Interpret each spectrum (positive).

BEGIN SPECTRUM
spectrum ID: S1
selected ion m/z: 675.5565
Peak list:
119.085;344
135.117;470 [C10H15+]
147.118;318
149.133;352
215.180;327
247.168;393
261.185;333
265.252;367
283.265;2043 [C18H35O2+]
284.267;323
311.272;371
339.268;1219 [C24H35O+]
357.278;10000 [C24H37O2+]
358.281;2112
359.290;340
375.290;482 [C24H39O3+]
END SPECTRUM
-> Ion C42H75O6+, likely [M+H]+ of C42H74O6; structure open. Likely class: Steroids and steroid derivatives. Elutes at 456 s.
Ranked candidates for C42H74O6 [M+H]+: CCCCCCC(O)CCCCCCCCCCC(=O)OC1CCC2(C)C(CCC3C2CC(O)C2(C)C(C(C)CCC(=O)O)CCC32)C1 (in silico), p=0.08; CCCCCCC(O)CCCCCCCCCCC(=O)OC1CCC2(C)C(C1)CC(O)C1C2CCC2(C)C(C(C)CCC(=O)O)CCC12 (in silico), p=0.06; not listed, p=0.86

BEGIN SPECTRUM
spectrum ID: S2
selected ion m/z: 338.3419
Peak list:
81.070;491 [C6H9+]
83.086;926 [C6H11+]
95.085;530 [C7H11+]
97.102;952 [C7H13+]
100.076;379 [C5H10NO+]
114.092;457 [C6H12NO+]
128.107;323 [C7H14NO+]
135.115;392
156.140;351
163.148;389 [C12H19+]
212.202;455 [C13H26NO+]
240.231;428
282.278;597 [C18H36NO+ loss of C4H8]
303.303;1180
304.307;305
321.316;1791 [C22H41O+ loss of NH3]
336.324;456
338.342;10000 [C22H44NO+ precursor]
END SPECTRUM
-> Tentatively the lipid FA 22:1 amide (C22H43NO, [M+H]+). Elutes at 441 s.

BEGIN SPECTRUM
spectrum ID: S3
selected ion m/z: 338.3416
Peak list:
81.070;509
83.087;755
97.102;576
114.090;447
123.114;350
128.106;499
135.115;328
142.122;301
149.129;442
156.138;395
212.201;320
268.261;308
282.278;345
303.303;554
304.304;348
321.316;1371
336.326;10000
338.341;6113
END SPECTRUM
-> The ion is C22H44NO+. Elutes at 449 s.

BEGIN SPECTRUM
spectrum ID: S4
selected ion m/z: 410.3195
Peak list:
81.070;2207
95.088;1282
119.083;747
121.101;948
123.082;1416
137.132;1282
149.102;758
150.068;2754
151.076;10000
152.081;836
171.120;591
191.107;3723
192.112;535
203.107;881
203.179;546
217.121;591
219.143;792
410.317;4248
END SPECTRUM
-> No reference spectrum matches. Formula: undetermined. By mass alone: 121.101 C9H13+, 81.070 C6H9+. Elutes at 460 s.

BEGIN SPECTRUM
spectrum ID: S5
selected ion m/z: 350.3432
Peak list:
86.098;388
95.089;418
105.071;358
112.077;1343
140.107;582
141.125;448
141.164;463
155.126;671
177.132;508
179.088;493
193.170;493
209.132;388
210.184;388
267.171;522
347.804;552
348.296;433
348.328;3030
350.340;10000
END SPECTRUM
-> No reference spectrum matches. Formula candidates: C23H44NO+ 0.47. By mass alone: 141.164 C10H21+, 112.077 C6H10NO+, 105.071 C8H9+. Elutes at 448 s.

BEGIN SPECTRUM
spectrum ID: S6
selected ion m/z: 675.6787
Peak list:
95.087;743
97.100;548
119.085;693 [C9H11+]
121.103;616 [C9H13+]
131.084;598
135.117;607 [C10H15+]
279.229;557
309.257;1051 [C23H33+]
321.316;1218 [C22H41O+]
337.253;1069
338.344;10000 [C22H44NO+]
339.343;1798
355.264;4053
356.266;1639
357.279;1395
373.273;698
538.516;761
672.471;1164
END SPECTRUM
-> The ion is C44H87N2O2+. A better scan would help confirm this. Elutes at 445 s.

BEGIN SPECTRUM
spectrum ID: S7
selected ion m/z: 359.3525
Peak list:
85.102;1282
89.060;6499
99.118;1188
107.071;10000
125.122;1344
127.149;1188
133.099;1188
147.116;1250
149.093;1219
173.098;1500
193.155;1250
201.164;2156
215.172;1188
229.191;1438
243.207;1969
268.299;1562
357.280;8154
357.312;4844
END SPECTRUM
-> Ion formula probably C22H47O3+. Elutes at 450 s.

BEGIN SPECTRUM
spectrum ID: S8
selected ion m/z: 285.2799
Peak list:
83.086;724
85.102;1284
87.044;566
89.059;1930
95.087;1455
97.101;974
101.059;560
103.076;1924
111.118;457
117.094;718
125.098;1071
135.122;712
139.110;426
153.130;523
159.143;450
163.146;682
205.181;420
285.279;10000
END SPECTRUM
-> The ion is C18H37O2+. Elutes at 434 s.

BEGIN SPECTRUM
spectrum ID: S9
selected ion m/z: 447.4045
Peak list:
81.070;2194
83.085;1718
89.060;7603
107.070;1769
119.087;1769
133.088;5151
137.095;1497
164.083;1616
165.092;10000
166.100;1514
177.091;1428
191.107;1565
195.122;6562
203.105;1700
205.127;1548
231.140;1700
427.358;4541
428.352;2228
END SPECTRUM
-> Ion formula probably C26H55O5+. Elutes at 430 s.

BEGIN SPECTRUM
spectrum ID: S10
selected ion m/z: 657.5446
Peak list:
81.070;456 [C6H9+]
121.102;616 [C9H13+]
133.102;788 [C10H13+]
135.116;465 [C10H15+]
147.119;471
149.134;409 [C11H17+]
161.134;527
175.147;377
201.164;792 [C15H21+]
215.179;346
247.169;502 [C16H23O2+]
261.186;779 [C17H25O2+]
265.255;477
283.263;2344 [C18H35O2+]
284.268;357
339.270;511 [C24H35O+]
357.278;10000 [C24H37O2+]
358.282;2081
END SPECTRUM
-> Ion C42H73O5+, likely [M+H]+ of C42H72O5; structure open. Likely class: Steroids and steroid derivatives. Elutes at 449 s.
Ranked candidates for C42H72O5 [M+H]+: CCCCCCCCC=CCCCCCCCC(=O)OC1CCC2(C)C(CCC3C2CC(O)C2(C)C(C(C)CCC(=O)O)CCC32)C1, p=0.30; CCCCCCCCC=CCCCCCCCC(=O)OC1CCC2(C)C(C1)CC(O)C1C2CCC2(C)C(C(C)CCC(=O)O)CCC12 (in silico), p=0.07; not listed, p=0.63

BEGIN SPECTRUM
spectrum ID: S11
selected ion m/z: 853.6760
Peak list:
117.091;74 [C6H13O2+]
121.103;70
131.086;62 [C10H11+]
167.086;65 [C13H11+]
186.123;56
233.190;57
283.264;757 [C18H35O2+]
284.267;382
285.262;62
311.296;492 [C20H39O2+]
312.302;354
313.308;80
791.577;87
808.000;149
849.723;275
850.728;116
851.573;75
853.675;10000 [C48H94NaO10+ precursor]
END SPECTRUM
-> [M+Na]+ of C48H94O10; a weak lead is CCCCCCCCCCCCCCCCCC(=O)OCCOCCOCCOCCOCCOCCOCCOC(=O)CCCCCCCCCCCCCCC or something close to it. Likely class: Glycerolipids. Another ion of the same compound would help confirm this. Elutes at 427 s.

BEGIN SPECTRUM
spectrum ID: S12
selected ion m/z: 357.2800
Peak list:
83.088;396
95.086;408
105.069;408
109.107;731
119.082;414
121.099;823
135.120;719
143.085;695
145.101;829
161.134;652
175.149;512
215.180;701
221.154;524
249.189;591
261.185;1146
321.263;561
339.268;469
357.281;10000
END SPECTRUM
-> The ion is C24H37O2+. May be an in-source fragment. Elutes at 460 s.

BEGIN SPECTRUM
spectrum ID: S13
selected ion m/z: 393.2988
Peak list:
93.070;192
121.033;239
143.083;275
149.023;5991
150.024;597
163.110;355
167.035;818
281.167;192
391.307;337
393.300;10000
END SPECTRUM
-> Ion C22H42NaO4+, likely [M+Na]+ of C22H42O4; structure open. Elutes at 435 s.

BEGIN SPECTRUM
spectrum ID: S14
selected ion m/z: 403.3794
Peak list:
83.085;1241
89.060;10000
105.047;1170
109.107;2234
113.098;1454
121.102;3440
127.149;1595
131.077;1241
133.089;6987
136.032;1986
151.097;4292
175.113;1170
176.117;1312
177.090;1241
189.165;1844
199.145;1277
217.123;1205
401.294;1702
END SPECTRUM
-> Ion formula probably C24H51O4+. Elutes at 440 s.

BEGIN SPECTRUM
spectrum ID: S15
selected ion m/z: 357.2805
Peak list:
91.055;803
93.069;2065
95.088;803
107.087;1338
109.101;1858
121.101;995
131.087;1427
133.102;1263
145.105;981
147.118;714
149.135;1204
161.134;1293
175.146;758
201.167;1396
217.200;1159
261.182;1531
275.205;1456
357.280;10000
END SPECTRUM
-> Ion formula probably C24H37O2+. May be an in-source fragment. Elutes at 458 s.

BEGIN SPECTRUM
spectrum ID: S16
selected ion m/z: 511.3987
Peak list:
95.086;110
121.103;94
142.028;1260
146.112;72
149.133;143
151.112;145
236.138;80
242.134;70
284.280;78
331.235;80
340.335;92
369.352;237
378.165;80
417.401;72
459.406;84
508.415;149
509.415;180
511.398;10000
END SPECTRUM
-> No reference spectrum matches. Formula: undetermined. By mass alone: 149.133 C11H17+, 95.086 C7H11+. Elutes at 444 s.

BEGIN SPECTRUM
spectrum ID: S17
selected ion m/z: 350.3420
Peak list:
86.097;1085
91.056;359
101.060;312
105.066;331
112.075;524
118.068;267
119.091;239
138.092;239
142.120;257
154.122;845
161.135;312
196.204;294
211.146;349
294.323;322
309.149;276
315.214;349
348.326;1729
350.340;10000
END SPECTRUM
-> Ion formula probably C23H44NO+. Elutes at 446 s.

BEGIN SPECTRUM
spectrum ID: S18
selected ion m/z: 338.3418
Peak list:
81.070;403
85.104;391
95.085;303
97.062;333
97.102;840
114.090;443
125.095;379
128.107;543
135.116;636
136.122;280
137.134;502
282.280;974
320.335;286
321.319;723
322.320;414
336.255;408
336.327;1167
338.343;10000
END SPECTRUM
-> The ion is C22H44NO+. Elutes at 440 s.

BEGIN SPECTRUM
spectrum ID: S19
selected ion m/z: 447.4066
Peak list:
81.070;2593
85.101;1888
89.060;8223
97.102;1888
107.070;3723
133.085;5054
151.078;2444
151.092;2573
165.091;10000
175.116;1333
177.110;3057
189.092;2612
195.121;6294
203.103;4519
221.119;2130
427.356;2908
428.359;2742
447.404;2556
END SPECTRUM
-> Ion formula probably C26H55O5+. A better scan would help confirm this. Elutes at 429 s.

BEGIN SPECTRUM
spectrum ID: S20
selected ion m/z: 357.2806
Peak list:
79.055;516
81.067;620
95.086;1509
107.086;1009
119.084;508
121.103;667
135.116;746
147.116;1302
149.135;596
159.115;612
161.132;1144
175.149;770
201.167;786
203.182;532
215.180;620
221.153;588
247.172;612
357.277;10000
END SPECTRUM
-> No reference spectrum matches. Formula candidates: C24H37O2+ 0.40. By mass alone: 147.116 C11H15+, 135.116 C10H15+, 107.086 C8H11+, 95.086 C7H11+, 79.055 C6H7+. Elutes at 459 s.

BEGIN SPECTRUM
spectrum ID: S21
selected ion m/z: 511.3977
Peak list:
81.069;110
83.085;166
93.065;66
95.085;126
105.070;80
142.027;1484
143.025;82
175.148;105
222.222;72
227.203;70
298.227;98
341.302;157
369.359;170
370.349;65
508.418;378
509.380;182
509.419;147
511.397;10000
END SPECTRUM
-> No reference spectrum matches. Formula: undetermined. By mass alone: 105.070 C8H9+, 95.085 C7H11+, 83.085 C6H11+, 81.069 C6H9+. Elutes at 445 s.

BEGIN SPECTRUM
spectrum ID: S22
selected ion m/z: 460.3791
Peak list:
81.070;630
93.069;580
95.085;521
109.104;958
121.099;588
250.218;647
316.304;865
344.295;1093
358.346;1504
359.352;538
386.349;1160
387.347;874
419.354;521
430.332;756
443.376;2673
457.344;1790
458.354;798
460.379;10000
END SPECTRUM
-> Ion formula probably C29H50NO3+. Elutes at 461 s.

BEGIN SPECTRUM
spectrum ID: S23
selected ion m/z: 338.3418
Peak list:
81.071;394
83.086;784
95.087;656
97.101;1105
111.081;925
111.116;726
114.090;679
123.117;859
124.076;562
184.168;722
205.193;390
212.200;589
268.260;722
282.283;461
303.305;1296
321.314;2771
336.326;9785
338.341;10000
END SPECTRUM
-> The ion is C22H44NO+. Elutes at 448 s.

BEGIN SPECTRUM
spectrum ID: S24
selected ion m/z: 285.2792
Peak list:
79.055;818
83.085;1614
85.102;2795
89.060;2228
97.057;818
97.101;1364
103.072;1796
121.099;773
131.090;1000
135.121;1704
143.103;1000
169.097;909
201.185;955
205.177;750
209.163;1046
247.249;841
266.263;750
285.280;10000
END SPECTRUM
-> The ion is C18H37O2+. Elutes at 436 s.

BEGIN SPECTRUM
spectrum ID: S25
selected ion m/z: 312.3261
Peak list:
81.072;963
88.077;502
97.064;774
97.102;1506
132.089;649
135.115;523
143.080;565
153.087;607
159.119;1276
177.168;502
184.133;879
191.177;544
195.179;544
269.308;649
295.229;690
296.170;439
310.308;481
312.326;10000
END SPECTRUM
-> Ion formula probably C20H42NO+. A better scan would help confirm this. Elutes at 443 s.

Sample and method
Species: Homo sapiens
Acquired on: maXis
Material: feces (swab extract)
Method: RP C18 LC-MS/MS positive, maXis qTOF
Extract: 90% ethanol
Data set: AMG 500 antibiotics 09222016
Tags: Fecal, American Gut, antibiotic
